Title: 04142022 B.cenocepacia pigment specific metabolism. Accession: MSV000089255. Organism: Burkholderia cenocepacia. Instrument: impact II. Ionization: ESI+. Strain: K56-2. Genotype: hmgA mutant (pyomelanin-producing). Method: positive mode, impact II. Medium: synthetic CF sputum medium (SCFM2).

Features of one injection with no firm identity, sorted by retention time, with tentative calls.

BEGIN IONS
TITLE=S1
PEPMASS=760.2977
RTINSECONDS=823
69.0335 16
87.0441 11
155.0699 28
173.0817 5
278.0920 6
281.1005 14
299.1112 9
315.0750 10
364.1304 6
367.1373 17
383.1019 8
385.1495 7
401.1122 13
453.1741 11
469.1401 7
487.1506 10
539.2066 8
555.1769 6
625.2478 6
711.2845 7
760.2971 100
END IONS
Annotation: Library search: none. No confident formula. Low-mass fragments fit 173.0817 C9H9N4+, 155.0699 C8H11O3+, 87.0441 C4H7O2+, 69.0335 C4H5O+.

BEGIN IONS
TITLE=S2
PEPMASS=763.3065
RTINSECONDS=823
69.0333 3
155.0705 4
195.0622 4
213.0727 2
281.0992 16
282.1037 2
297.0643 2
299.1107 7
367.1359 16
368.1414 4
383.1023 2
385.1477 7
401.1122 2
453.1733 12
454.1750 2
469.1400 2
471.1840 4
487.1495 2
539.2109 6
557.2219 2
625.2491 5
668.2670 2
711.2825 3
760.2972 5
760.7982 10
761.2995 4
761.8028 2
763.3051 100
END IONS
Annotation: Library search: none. No confident formula. Low-mass fragments fit 155.0705 C8H11O3+, 69.0333 C4H5O+.

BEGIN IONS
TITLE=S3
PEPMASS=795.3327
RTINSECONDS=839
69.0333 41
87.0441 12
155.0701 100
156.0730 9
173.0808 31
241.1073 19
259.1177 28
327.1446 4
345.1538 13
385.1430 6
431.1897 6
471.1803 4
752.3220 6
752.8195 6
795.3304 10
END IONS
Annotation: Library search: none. No confident formula. Low-mass fragments fit 173.0808 C8H13O4+, 155.0701 C8H11O3+, 87.0441 C4H7O2+, 69.0333 C4H5O+.

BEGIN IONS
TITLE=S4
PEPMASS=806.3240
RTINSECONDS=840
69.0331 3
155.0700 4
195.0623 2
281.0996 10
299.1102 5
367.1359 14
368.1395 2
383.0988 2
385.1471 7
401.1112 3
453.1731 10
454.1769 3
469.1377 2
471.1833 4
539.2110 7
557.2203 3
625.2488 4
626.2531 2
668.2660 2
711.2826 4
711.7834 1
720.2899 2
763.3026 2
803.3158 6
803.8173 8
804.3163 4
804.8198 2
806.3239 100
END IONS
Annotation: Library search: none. No confident formula. Low-mass fragments fit 155.0700 C8H11O3+, 69.0331 C4H5O+.

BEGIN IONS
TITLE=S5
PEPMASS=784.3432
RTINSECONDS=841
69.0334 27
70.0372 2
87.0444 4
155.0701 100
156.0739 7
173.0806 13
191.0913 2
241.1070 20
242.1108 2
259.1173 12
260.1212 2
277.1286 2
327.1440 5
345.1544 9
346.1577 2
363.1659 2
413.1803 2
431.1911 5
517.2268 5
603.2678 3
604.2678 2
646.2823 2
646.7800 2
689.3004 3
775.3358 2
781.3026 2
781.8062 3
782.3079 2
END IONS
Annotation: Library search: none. No confident formula. Low-mass fragments fit 173.0806 C8H13O4+, 155.0701 C8H11O3+, 69.0334 C4H5O+.

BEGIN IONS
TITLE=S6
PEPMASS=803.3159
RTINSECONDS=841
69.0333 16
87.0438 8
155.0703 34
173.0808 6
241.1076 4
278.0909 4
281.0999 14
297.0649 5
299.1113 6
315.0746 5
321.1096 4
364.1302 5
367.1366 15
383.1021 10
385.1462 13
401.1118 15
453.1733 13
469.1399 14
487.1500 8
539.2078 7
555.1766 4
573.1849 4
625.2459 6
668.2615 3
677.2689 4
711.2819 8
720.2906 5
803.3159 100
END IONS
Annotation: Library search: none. No confident formula. Low-mass fragments fit 173.0808 C8H13O4+, 155.0703 C8H11O3+, 87.0438 C4H7O2+, 69.0333 C4H5O+.

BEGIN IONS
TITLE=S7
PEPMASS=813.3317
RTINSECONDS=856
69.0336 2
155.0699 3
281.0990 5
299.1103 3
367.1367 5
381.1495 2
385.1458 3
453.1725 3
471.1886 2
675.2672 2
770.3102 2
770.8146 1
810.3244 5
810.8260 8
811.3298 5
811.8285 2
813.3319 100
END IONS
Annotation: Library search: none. No confident formula. Low-mass fragments fit 155.0699 C8H11O3+, 69.0336 C4H5O+.

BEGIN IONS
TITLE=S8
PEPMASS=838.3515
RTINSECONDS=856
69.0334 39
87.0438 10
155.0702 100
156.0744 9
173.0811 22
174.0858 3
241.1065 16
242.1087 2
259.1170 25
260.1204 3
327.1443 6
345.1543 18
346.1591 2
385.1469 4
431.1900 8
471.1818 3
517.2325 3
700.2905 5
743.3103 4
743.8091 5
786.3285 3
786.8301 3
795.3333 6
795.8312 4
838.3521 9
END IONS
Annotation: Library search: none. No confident formula. Low-mass fragments fit 173.0811 C8H13O4+, 155.0702 C8H11O3+, 87.0438 C4H7O2+, 69.0334 C4H5O+.

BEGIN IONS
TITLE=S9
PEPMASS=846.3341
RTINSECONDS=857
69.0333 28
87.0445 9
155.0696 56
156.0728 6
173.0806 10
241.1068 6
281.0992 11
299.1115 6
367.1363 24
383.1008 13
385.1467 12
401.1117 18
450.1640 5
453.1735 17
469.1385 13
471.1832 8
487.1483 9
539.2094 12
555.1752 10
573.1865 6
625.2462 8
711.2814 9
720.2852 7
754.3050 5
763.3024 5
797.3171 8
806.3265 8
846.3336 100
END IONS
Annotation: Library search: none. No confident formula. Low-mass fragments fit 173.0806 C8H13O4+, 69.0333 C4H5O+.

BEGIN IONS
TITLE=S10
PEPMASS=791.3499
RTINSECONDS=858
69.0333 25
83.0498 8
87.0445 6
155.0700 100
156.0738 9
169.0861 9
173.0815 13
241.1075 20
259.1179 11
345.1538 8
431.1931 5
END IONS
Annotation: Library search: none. No confident formula. Low-mass fragments fit 173.0815 C9H9N4+, 169.0861 C9H13O3+, 155.0700 C8H11O3+, 69.0333 C4H5O+.

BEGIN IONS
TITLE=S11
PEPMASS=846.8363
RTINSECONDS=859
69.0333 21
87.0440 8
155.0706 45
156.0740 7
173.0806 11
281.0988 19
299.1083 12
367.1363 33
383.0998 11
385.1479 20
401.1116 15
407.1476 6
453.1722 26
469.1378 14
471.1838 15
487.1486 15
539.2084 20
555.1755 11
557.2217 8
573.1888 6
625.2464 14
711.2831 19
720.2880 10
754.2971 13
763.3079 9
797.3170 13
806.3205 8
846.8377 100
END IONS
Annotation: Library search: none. No confident formula. Low-mass fragments fit 173.0806 C8H13O4+, 87.0440 C4H7O2+, 69.0333 C4H5O+.

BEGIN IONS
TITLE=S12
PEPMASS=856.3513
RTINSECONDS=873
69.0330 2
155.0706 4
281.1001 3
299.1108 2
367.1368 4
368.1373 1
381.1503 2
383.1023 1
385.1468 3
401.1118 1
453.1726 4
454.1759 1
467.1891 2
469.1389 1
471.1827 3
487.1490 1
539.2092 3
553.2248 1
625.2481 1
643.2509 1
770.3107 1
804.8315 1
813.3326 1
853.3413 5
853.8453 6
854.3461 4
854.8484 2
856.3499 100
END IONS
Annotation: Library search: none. No confident formula. Low-mass fragments fit 69.0330 C4H5O+.

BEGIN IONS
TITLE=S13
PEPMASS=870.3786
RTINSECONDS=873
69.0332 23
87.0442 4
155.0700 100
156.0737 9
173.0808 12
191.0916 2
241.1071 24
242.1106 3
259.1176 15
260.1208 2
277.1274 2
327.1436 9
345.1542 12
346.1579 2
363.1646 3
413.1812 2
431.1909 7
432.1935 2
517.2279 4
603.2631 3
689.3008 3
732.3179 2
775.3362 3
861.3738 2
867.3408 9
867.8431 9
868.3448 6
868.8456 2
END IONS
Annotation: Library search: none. No confident formula. Low-mass fragments fit 173.0808 C8H13O4+, 155.0700 C8H11O3+, 69.0332 C4H5O+.

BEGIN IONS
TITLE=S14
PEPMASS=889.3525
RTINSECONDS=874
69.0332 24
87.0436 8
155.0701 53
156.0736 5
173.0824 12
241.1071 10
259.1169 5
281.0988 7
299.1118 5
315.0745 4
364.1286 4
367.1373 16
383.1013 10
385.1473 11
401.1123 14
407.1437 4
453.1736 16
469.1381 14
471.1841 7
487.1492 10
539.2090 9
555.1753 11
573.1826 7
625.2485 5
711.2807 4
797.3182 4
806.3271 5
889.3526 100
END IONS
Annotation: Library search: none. No confident formula. Low-mass fragments fit 173.0824 C9H9N4+, 155.0701 C8H11O3+, 87.0436 C4H7O2+, 69.0332 C4H5O+.

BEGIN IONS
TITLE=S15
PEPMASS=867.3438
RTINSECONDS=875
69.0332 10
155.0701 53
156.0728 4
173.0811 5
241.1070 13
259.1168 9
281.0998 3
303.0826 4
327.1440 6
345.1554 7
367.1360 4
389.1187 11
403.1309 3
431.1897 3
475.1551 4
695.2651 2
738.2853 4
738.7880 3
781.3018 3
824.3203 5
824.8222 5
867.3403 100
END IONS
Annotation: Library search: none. No confident formula. Low-mass fragments fit 173.0811 C8H13O4+, 155.0701 C8H11O3+, 69.0332 C4H5O+.

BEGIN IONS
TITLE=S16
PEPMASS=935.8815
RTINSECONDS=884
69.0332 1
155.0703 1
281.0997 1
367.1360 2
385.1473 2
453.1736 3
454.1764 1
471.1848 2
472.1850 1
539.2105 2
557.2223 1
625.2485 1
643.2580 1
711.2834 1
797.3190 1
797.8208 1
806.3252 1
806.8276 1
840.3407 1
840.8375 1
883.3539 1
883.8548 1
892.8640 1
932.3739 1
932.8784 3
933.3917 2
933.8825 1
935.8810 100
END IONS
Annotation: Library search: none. No confident formula. Low-mass fragments fit 155.0703 C8H11O3+, 69.0332 C4H5O+.

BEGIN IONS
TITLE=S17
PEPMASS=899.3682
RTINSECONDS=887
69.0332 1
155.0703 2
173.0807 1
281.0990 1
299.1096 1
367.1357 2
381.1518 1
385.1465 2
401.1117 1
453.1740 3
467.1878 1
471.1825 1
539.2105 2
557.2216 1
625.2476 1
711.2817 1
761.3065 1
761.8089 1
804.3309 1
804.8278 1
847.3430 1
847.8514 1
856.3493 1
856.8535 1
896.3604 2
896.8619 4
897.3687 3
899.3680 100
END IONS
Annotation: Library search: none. No confident formula. Low-mass fragments fit 173.0807 C8H13O4+, 155.0703 C8H11O3+, 69.0332 C4H5O+.

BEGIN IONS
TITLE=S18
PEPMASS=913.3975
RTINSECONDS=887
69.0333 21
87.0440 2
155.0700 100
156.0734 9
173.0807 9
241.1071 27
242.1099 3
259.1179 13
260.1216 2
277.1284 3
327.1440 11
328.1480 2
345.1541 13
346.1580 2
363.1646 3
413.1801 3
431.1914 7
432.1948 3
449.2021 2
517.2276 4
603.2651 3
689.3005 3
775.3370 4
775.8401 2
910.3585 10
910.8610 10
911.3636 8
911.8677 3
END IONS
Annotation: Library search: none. No confident formula. Low-mass fragments fit 173.0807 C8H13O4+, 155.0700 C8H11O3+, 69.0333 C4H5O+.

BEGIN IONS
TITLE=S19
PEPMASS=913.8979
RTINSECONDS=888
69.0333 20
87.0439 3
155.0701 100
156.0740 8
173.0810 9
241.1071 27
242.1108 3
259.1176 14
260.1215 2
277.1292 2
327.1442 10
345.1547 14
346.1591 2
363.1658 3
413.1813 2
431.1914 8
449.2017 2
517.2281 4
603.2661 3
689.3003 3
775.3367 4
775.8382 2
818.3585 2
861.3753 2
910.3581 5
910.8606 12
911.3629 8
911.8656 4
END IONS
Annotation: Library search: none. No confident formula. Low-mass fragments fit 173.0810 C8H13O4+, 155.0701 C8H11O3+, 69.0333 C4H5O+.
